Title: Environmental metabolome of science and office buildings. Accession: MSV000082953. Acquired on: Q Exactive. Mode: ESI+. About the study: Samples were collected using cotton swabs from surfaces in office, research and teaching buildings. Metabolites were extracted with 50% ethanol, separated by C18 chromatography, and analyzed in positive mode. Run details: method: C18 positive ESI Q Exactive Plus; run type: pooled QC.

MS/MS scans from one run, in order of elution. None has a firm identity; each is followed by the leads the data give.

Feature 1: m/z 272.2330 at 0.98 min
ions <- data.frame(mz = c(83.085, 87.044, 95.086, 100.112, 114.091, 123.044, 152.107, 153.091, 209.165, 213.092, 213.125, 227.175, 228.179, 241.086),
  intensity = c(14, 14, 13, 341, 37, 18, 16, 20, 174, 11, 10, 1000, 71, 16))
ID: Precursor loses C2H7N to 227.175. Candidate ion formulas, none certain: C14H30N3O2+, score 0.77. If right, neutral C14H29N3O2, [M+H]+. Under C14H30N3O2+: fragments: 227.175 C12H23N2O2+, 209.165 C12H21N2O+, 100.112 C6H14N+. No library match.

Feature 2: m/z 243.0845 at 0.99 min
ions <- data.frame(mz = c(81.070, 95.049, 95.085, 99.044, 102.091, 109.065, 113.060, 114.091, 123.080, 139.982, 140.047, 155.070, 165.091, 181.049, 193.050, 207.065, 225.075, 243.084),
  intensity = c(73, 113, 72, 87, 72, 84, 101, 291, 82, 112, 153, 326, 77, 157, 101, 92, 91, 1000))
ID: Precursor loses H2O to 225.075. Tentative composition C9H16NaO6+. Another ion of the same compound would help confirm this.

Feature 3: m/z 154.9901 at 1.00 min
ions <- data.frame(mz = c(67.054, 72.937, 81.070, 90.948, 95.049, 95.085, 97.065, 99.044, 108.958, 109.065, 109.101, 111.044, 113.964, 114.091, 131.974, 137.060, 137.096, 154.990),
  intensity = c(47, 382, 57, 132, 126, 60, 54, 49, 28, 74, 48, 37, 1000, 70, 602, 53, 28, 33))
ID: Reads as inorganic or metal-containing ion.

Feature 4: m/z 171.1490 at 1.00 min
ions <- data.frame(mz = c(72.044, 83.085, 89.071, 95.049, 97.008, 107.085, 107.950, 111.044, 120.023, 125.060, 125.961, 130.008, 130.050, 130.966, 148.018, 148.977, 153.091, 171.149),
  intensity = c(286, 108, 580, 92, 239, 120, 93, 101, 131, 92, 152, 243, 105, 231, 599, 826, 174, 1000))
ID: Tentative composition C9H19N2O+. This scan alone may not settle the call. Some main peaks are unassigned, so the spectrum may be mixed.

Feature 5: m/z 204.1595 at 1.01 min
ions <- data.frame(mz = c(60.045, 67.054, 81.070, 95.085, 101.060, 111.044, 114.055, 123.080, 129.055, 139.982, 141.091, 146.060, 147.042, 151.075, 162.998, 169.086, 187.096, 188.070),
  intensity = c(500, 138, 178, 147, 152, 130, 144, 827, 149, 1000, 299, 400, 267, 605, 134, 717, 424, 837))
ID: Tentative composition C10H22NO3+. This scan alone may not settle the call. Some main peaks are unassigned, so the spectrum may be mixed.

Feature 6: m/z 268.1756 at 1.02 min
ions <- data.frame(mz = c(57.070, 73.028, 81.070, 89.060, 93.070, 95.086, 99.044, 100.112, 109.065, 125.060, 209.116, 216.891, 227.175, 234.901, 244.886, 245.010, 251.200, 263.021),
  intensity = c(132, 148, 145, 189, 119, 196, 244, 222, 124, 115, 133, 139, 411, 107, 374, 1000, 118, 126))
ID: Tentative composition C11H26NO6+. This scan alone may not settle the call.

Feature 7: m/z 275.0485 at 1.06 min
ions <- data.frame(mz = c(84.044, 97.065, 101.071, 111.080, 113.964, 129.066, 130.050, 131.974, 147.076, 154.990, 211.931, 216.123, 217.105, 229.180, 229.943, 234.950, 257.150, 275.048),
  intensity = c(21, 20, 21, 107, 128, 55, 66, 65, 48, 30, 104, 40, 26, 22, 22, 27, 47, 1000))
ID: Main product ions: 131.974 C3H2NO3S+, 113.964 C3NO2S+. Tentatively Ensulizole, O=S(=O)(O)c1ccc2nc(-c3ccccc3)[nH]c2c1 or a related isomer (C13H10N2O3S, [M+H]+).

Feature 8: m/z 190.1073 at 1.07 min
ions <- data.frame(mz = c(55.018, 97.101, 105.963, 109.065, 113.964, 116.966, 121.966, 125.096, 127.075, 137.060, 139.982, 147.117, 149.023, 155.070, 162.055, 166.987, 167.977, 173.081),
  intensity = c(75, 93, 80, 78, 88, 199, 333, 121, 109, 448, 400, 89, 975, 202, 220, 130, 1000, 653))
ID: Precursor loses NH3 to 173.081, H2O + NH3 to 155.070. Main product ions: 173.081 C8H13O4+, 137.060 C8H9O2+. Likely formula C8H12O4 ([M+NH4]+, ion C8H16NO4+). Some main peaks are unassigned, so the spectrum may be mixed.
